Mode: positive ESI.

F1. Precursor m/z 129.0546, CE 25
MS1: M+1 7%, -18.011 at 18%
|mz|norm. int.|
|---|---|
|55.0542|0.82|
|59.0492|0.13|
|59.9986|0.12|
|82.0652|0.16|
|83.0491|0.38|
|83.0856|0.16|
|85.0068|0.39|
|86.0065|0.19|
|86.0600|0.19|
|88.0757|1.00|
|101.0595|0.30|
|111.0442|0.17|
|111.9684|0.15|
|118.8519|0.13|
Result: The ion is C6H9O3+. May be an in-source fragment. Much of the strong signal is not assigned to this ion. Retention time: 22.4 min.

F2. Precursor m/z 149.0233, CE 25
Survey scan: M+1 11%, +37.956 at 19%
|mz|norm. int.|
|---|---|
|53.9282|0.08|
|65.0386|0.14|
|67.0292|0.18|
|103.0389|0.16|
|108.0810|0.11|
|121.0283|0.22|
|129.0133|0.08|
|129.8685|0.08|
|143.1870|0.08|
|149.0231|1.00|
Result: The ion is C8H5O3+. May be an in-source fragment. Retention time: 22.5 min.

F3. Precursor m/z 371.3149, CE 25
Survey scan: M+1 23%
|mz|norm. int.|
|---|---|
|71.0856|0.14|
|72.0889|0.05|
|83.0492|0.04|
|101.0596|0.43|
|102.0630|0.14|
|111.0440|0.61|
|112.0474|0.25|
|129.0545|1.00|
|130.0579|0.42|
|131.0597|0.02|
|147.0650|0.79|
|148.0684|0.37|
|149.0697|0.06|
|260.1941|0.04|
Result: [M+H]+ of C22H42O4; best candidate, uncertain: Di(2-ethylhexyl) adipate, CCCCC(CC)COC(=O)CCCCC(=O)OCC(CC)CCCC. Class: Fatty Acyls. Retention time: 22.5 min.
Ranked candidates for C22H42O4 [M+H]+: Di(2-ethylhexyl) adipate, CCCCC(CC)COC(=O)CCCCC(=O)OCC(CC)CCCC (69%); something else (31%)
Peaks: m/z 71.0856 C5H11+; m/z 83.0492 C5H7O+; m/z 101.0596 C5H9O2+; m/z 111.0440 C6H7O2+; m/z 129.0545 C6H9O3+; m/z 147.0650 C6H11O4+

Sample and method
Sample origin: Homo sapiens
Mass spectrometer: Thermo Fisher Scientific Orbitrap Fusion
Material: breast milk
Clinical group: maternal vitamin D deficient (25-D <20 ng/mL)
Extract: methanol
Sample metadata: vitamin d status: Low; chromatography: Reversed phase; Phenomenex Luna C18 (100 mm x 1 mm, 3-micron, 100 angstrom Pore); sample source: Maternal Breast Milk MS Ionization
Project: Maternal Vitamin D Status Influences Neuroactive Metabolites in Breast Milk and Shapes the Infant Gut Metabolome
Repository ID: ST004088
